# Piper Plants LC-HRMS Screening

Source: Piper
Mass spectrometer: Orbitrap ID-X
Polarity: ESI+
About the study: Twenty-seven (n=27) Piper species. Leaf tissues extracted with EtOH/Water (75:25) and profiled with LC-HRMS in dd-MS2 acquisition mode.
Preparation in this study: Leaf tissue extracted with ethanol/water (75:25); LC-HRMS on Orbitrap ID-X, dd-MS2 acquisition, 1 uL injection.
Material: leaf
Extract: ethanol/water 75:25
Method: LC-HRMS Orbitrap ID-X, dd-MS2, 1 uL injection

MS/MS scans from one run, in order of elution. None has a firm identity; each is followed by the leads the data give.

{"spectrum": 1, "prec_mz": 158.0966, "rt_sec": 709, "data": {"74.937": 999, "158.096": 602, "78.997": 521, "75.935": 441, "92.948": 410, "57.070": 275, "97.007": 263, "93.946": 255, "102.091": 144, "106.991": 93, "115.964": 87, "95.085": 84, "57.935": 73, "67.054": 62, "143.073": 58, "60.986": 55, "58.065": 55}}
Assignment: Best ion formula, uncertain: C11H12N+. The call may need more than this one scan. Much of the strong signal is not assigned to this ion.

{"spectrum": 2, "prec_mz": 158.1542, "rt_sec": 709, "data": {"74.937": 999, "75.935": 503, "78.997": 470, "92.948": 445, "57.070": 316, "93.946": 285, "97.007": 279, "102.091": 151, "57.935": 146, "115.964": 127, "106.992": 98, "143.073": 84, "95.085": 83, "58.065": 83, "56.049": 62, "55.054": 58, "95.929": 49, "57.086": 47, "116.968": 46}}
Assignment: Best ion formula, uncertain: C9H20NO+. Much of the strong signal is not assigned to this ion.

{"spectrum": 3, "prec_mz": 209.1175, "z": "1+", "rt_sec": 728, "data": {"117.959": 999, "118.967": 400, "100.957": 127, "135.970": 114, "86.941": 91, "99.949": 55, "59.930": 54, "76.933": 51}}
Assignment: Ion formula C12H17O3+; adduct and structure open. A better scan would help confirm this. Much of the strong signal is not assigned to this ion.
